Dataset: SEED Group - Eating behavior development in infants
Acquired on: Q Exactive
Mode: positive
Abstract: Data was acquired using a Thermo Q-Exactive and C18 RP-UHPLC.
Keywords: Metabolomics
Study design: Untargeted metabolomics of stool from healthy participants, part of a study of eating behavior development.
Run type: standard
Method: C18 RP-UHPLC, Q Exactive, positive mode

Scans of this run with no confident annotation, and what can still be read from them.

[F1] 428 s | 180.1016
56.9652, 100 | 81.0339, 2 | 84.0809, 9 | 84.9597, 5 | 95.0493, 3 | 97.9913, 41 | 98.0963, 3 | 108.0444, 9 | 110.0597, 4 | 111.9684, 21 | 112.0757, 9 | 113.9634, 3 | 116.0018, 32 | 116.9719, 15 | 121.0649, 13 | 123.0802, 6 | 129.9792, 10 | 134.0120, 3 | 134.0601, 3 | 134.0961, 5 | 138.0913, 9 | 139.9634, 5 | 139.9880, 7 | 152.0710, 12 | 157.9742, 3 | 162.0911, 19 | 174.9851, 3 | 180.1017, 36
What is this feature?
Losses from the precursor: H2O to 162.0911, C2H4 to 152.0710. C10H14NO2+; most likely C10H13NO2 as [M+H]+. No structure assigned. Some main peaks are unassigned, so the spectrum may be mixed.

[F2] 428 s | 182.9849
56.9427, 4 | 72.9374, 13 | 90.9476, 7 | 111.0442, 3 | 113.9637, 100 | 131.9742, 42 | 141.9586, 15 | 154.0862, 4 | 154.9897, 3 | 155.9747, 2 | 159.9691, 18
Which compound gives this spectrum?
Reads as inorganic or metal-containing ion. Estimated probability 0.80.

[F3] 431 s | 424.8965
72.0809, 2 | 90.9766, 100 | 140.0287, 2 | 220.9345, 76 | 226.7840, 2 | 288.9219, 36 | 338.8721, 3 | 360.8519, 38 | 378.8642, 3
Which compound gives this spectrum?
Reads as inorganic or metal-containing ion. Estimated probability 0.80.

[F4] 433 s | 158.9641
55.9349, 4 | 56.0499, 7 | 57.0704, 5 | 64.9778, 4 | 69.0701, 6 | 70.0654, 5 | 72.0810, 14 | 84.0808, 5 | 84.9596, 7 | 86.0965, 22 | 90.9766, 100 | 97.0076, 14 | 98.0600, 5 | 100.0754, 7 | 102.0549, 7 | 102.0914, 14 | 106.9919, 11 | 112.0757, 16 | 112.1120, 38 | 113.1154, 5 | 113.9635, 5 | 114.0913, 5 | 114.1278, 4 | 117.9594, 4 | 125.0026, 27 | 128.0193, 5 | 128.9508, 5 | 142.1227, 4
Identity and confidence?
No annotation.

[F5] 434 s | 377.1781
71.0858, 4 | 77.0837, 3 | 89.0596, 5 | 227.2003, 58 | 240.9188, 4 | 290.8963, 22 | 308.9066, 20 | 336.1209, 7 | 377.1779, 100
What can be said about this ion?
Ion formula probably C15H30NaO9+. This ion alone may not settle the call. Estimated probability 0.82.

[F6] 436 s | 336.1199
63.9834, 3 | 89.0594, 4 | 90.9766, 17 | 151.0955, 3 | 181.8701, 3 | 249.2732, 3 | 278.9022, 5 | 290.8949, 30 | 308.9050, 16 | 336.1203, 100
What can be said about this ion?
Ion formula probably C18H19NNaO4+.

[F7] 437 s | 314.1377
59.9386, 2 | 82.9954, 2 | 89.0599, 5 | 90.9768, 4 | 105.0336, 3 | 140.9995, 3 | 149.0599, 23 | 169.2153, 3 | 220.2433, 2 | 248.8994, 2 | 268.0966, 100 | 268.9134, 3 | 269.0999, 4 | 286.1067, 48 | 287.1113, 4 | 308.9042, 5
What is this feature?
Losses from the precursor: C2H4 to 286.1067, C2H6O to 268.0966. Tentatively Coumarin 314, CCOC(=O)c1cc2cc3c4c(c2oc1=O)CCCN4CCC3 (C18H19NO4, [M+H]+). Likely class: Coumarins and derivatives. Estimated probability 0.56.
Structure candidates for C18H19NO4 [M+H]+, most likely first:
- Coumarin 314, CCOC(=O)c1cc2cc3c4c(c2oc1=O)CCCN4CCC3 56%
- something else 44%

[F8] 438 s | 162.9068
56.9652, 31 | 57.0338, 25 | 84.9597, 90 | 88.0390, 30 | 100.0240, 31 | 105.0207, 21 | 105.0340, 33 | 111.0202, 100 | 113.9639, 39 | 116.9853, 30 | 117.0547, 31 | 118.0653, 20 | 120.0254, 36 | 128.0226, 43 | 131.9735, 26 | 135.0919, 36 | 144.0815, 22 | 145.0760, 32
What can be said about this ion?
No confident match or formula.
